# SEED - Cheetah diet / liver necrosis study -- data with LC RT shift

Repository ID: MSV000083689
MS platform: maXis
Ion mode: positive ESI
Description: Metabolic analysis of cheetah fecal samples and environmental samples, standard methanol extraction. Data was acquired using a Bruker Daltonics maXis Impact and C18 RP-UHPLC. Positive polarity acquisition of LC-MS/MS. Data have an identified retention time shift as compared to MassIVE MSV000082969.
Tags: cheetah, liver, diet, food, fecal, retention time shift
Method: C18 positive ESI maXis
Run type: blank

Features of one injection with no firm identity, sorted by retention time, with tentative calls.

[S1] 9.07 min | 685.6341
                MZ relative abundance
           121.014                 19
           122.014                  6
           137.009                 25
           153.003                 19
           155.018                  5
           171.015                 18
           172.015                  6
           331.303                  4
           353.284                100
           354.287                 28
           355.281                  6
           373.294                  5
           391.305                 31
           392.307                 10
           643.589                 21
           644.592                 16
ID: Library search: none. Candidate ion formulas, none certain: C42H85O6+ 0.41. Neutral losses: C3H6 to 643.589.

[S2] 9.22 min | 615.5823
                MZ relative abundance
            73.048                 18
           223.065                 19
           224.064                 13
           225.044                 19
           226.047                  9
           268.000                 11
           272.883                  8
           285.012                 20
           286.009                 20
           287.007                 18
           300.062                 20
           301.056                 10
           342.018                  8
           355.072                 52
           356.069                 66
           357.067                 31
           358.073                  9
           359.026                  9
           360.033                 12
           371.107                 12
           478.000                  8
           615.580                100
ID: Ion formula probably C38H76N2NaO2+. This ion alone may not settle the call. Some main peaks are unassigned, so the spectrum may be mixed.

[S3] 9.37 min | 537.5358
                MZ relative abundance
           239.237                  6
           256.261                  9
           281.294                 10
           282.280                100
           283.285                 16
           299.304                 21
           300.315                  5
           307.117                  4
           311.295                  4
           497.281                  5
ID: Tentatively N-[2-(hexadecanoylamino)ethyl]hexadecanamide, CCCCCCCCCCCCCCCC(=O)NCCNC(=O)CCCCCCCCCCCCCCC or a related isomer (C34H68N2O2, [M+H]+). Likely class: Fatty Acyls. Estimated probability 0.67.
Ranked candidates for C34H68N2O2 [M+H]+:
  N-[2-(hexadecanoylamino)ethyl]hexadecanamide, CCCCCCCCCCCCCCCC(=O)NCCNC(=O)CCCCCCCCCCCCCCC (67%)
  something else (33%)
Assigned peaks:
  311.295 C20H39O2+
  282.280 C18H36NO+
  281.294 C18H37N2+
  239.237 C16H31O+

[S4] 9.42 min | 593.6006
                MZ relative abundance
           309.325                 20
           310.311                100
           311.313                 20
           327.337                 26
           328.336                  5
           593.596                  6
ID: [M+H]+ of C38H76N2O2; probably CCCCCCCCCCCCCCCCCC(=O)NCCNC(=O)CCCCCCCCCCCCCCCCC or a near isomer. Likely class: Fatty Acyls. Estimated probability 0.75.
Ranked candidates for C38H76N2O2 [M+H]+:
  CCCCCCCCCCCCCCCCCC(=O)NCCNC(=O)CCCCCCCCCCCCCCCCC (75%)
  something else (25%)
Assigned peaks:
  593.596 precursor
  327.337 C20H43N2O+
  310.311 C20H40NO+
  309.325 C20H41N2+

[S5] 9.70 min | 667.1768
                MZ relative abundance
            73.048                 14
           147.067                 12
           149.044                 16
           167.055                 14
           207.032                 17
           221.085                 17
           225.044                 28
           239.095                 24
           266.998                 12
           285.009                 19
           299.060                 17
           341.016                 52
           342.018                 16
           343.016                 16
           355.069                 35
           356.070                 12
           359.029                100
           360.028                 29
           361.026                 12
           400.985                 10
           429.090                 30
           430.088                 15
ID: Likely siloxane background ion. Estimated probability 0.95.

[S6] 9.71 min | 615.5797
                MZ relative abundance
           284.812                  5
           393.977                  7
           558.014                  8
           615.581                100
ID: The ion is C38H76N2NaO2+. This ion alone may not settle the call.

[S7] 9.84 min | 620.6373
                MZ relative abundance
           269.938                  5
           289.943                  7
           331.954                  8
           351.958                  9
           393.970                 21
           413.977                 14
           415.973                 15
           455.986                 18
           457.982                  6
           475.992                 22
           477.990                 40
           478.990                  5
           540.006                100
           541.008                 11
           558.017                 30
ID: Likely inorganic or metal-containing ion. This scan alone may not settle the call. Estimated probability 0.63.

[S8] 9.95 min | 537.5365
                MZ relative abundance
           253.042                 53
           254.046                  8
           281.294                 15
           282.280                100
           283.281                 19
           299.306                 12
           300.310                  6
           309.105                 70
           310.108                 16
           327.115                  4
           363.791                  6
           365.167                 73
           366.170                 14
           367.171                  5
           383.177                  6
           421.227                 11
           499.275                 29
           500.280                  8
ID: [M+H]+ of C34H68N2O2; probably N-[2-(hexadecanoylamino)ethyl]hexadecanamide, CCCCCCCCCCCCCCCC(=O)NCCNC(=O)CCCCCCCCCCCCCCC or a near isomer. Some main peaks are unassigned, so the spectrum may be mixed.
